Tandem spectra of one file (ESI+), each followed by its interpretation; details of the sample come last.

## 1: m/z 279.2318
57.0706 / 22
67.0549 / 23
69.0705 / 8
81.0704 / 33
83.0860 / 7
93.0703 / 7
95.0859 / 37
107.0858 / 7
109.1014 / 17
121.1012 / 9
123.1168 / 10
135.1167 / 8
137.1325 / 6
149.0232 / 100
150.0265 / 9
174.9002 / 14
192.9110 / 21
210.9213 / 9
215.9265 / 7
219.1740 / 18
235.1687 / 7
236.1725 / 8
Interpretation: The ion is C18H31O2+. Likely class: Fatty Acyls. Possibly formed in the source. Confidence 1.00. Retention 48.3 min.
Assigned peaks: 57.0706 C4H9+; 67.0549 C5H7+; 69.0705 C5H9+; 81.0704 C6H9+; 83.0860 C6H11+; 93.0703 C7H9+; 95.0859 C7H11+; 107.0858 C8H11+; 109.1014 C8H13+; 121.1012 C9H13+; 123.1168 C9H15+; 135.1167 C10H15+; 137.1325 C10H17+; 219.1740 C15H23O+ loss of C3H8O; 235.1687 C15H23O2+ loss of C3H8

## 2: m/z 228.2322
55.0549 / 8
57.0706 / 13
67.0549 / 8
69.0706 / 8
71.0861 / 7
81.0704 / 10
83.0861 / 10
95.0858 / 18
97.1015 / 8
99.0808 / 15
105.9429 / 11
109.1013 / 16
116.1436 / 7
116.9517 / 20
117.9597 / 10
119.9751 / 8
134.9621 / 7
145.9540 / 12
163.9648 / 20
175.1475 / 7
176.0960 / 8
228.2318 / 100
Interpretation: Tentative composition C14H30NO+. A better scan would help confirm this. Retention 48.3 min.

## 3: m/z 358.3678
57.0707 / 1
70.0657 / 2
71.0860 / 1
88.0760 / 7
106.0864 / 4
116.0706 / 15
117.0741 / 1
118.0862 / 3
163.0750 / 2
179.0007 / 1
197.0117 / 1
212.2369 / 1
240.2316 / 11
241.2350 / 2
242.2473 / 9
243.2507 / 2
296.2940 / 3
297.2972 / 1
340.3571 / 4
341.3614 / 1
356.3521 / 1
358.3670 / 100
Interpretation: The ion is C22H48NO2+. Retention 48.3 min.

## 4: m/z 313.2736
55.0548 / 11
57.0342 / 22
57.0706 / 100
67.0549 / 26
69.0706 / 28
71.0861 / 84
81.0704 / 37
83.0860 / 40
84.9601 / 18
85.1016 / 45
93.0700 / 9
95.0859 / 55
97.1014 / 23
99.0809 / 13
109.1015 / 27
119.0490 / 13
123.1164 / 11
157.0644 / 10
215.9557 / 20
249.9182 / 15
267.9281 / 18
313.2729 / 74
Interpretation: Probably MG 16:0, C19H38O4, as [M+H-H2O]+. Confidence 0.88. Retention 48.3 min.
Assigned peaks: 55.0548 C4H7+; 57.0342 C3H5O+; 57.0706 C4H9+; 67.0549 C5H7+; 69.0706 C5H9+; 71.0861 C5H11+; 81.0704 C6H9+; 83.0860 C6H11+; 85.1016 C6H13+; 93.0700 C7H9+; 95.0859 C7H11+; 97.1014 C7H13+; 99.0809 C6H11O+; 109.1015 C8H13+; 123.1164 C9H15+; 313.2729 C19H37O3+ precursor

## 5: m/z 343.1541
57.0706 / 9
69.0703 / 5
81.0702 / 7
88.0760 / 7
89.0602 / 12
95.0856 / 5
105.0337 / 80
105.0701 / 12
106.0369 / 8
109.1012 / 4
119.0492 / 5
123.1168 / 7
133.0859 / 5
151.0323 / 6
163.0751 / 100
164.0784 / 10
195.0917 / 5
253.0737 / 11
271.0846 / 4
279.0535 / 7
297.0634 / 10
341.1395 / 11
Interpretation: Tentatively Di(propylene glycol) dibenzoate, CC(COCC(C)OC(=O)c1ccccc1)OC(=O)c1ccccc1 or a related isomer (C20H22O5, [M+H]+). Confidence 0.60. Retention 48.3 min.
Assigned peaks: 57.0706 C4H9+; 69.0703 C5H9+; 81.0702 C6H9+; 95.0856 C7H11+; 105.0337 C7H5O+; 105.0701 C8H9+; 109.1012 C8H13+; 119.0492 C8H7O+; 123.1168 C9H15+; 163.0751 C10H11O2+
Ranked candidates for C20H22O5 [M+H]+: Di(propylene glycol) dibenzoate, CC(COCC(C)OC(=O)c1ccccc1)OC(=O)c1ccccc1: 41%; 2-(2-benzoyloxypropoxy)propyl benzoate, CC(COC(=O)c1ccccc1)OCC(C)OC(=O)c1ccccc1: 23%; 3-(3-benzoyloxypropoxy)propyl benzoate, O=C(OCCCOCCCOC(=O)c1ccccc1)c1ccccc1: 9%; something else: 27%

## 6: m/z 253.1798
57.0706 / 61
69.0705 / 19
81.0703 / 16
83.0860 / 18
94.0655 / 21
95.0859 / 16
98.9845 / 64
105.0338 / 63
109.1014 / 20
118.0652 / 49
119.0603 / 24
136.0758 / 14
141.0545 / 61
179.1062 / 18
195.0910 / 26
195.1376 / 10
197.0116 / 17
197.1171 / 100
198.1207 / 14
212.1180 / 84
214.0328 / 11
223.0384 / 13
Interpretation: C15H25O3+; most likely C15H24O3 as [M+H]+. No structure assigned. Confidence 0.74. Retention 48.3 min.
Assigned peaks: 57.0706 C4H9+; 69.0705 C5H9+; 81.0703 C6H9+; 83.0860 C6H11+; 95.0859 C7H11+; 105.0338 C7H5O+; 109.1014 C8H13+; 141.0545 C7H9O3+; 179.1062 C11H15O2+ loss of C4H10O; 195.1376 C12H19O2+ loss of C3H6O; 197.1171 C11H17O3+ loss of C4H8

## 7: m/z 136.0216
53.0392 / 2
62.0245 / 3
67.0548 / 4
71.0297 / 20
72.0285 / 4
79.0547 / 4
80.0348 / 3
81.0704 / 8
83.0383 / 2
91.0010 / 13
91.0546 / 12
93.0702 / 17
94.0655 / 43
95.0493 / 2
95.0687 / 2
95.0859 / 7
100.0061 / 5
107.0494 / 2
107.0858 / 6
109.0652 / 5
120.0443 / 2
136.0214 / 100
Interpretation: Tentative composition C7H6NS+. The call may need more than this one scan. Some main peaks are unassigned, so the spectrum may be mixed. Retention 48.3 min.

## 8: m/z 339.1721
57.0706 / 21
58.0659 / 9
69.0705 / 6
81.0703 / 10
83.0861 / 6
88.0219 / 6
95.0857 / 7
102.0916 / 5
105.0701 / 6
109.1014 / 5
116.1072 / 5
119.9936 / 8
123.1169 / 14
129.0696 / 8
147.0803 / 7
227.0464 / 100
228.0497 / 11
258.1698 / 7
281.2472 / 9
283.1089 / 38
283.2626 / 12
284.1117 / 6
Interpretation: Losses from the precursor: C4H8 to 283.1089. By mass alone: 147.0803 C10H11O+, 129.0696 C10H9+, 123.1169 C9H15+, 109.1014 C8H13+, 105.0701 C8H9+, 95.0857 C7H11+, 83.0861 C6H11+, 81.0703 C6H9+. Tentative formulas, best first: C18H28O4P+ 0.11. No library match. Retention 48.3 min.

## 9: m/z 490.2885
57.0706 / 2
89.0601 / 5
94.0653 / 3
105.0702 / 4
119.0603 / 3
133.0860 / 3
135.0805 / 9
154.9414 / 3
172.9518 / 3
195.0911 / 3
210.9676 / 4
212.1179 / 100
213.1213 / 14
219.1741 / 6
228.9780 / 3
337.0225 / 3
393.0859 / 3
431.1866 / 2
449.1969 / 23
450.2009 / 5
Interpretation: By mass alone: 135.0805 C9H11O+, 89.0601 C4H9O2+. No formula scored well. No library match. Retention 48.3 min.

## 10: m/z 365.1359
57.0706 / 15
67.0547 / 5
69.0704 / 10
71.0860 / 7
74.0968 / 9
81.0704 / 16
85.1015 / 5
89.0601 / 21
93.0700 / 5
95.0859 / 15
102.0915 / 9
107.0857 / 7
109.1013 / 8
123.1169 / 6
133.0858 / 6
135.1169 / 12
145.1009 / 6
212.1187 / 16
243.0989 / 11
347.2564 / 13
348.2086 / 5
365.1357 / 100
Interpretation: C20H22NaO5+; most likely C20H22O5 as [M+Na]+. No structure assigned. Confidence 0.72. Retention 48.3 min.
Assigned peaks: 57.0706 C4H9+; 67.0547 C5H7+; 69.0704 C5H9+; 71.0860 C5H11+; 81.0704 C6H9+; 85.1015 C6H13+; 93.0700 C7H9+; 95.0859 C7H11+; 107.0857 C8H11+; 109.1013 C8H13+; 123.1169 C9H15+; 135.1169 C10H15+; 145.1009 C11H13+; 243.0989 C13H16NaO3+; 365.1357 C20H22NaO5+ precursor

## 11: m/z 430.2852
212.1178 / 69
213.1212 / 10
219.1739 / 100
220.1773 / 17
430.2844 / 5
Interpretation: Tentative composition C28H36N3O+. Confidence 0.63. Retention 48.4 min.
Assigned peaks: 212.1178 C13H14N3+; 219.1739 C15H23O+; 430.2844 C28H36N3O+ precursor
Ranked candidates for C28H35N3O [M+H]+: CC(C)(C)c1cc(CNC(=Nc2ccccc2)Nc2ccccc2)cc(C(C)(C)C)c1O (in silico): 13%; something else: 87%

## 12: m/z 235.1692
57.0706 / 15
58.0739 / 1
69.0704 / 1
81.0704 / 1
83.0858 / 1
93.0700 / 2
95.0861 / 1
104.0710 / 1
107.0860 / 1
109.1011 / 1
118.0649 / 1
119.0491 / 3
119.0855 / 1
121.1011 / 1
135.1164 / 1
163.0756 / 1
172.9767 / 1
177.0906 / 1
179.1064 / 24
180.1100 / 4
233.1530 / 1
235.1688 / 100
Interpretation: Tentatively 3,5-Ditert-butyl-4-hydroxybenzaldehyde, CC(C)(C)c1cc(C=O)cc(C(C)(C)C)c1O or a related isomer (C15H22O2, [M+H]+). Confidence 0.56. Retention 48.4 min.
Assigned peaks: 57.0706 C4H9+; 81.0704 C6H9+; 93.0700 C7H9+; 95.0861 C7H11+; 107.0860 C8H11+; 109.1011 C8H13+; 119.0491 C8H7O+; 121.1011 C9H13+; 179.1064 C11H15O2+ loss of C4H8; 235.1688 C15H23O2+ precursor
Ranked candidates for C15H22O2 [M+H]+: 3,5-Ditert-butyl-4-hydroxybenzaldehyde, CC(C)(C)c1cc(C=O)cc(C(C)(C)C)c1O: 42%; 3,5-Di-tert-butylsalicylaldehyde, CC(C)(C)c1cc(C=O)c(O)c(C(C)(C)C)c1: 6%; something else: 52%

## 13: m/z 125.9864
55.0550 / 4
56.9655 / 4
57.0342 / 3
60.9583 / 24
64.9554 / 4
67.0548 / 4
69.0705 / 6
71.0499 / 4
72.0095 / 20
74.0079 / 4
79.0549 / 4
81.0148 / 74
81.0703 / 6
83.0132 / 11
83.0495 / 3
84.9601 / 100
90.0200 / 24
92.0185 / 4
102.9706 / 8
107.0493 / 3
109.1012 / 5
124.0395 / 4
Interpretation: No formula scored well. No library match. Retention 48.4 min.

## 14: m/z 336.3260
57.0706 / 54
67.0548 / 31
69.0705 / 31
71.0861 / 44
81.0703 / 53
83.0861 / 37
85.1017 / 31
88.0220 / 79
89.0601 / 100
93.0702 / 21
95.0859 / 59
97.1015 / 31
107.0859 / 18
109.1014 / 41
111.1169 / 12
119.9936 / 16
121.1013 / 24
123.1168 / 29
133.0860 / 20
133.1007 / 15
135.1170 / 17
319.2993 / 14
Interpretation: The ion is C22H42NO+. A better scan would help confirm this. Confidence 0.95. Retention 48.4 min.
Assigned peaks: 57.0706 C4H9+; 67.0548 C5H7+; 69.0705 C5H9+; 71.0861 C5H11+; 81.0703 C6H9+; 83.0861 C6H11+; 85.1017 C6H13+; 93.0702 C7H9+; 95.0859 C7H11+; 97.1015 C7H13+; 107.0859 C8H11+; 109.1014 C8H13+; 111.1169 C8H15+; 121.1013 C9H13+; 123.1168 C9H15+; 133.1007 C10H13+; 135.1170 C10H15+; 319.2993 C22H39O+ loss of NH3

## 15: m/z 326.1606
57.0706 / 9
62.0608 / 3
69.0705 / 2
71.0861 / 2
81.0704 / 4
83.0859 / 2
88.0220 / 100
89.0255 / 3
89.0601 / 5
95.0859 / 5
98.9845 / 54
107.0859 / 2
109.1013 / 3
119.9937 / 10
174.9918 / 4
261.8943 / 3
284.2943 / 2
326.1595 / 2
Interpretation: Tentatively CN(C)C(=S)Sc1cc(C(C)(C)C)c(O)c(C(C)(C)C)c1 or a related isomer (C17H27NOS2, [M+H]+). Confidence 0.51. Retention 48.4 min.
Assigned peaks: 57.0706 C4H9+; 88.0220 C3H6NS+; 95.0859 C7H11+; 119.9937 C3H6NS2+; 326.1595 C17H28NOS2+ precursor
Ranked candidates for C17H27NOS2 [M+H]+: CN(C)C(=S)Sc1cc(C(C)(C)C)c(O)c(C(C)(C)C)c1: 35%; something else: 65%

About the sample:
Source: Nelumbo nucifera
Instrument: Q Exactive
Study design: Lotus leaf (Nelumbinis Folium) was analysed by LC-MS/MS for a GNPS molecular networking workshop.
Method: Q Exactive
Material: leaf
Data set: Workshop molecular network
Keywords: Lotus leaf (Nelumbinis Folium), GNPS
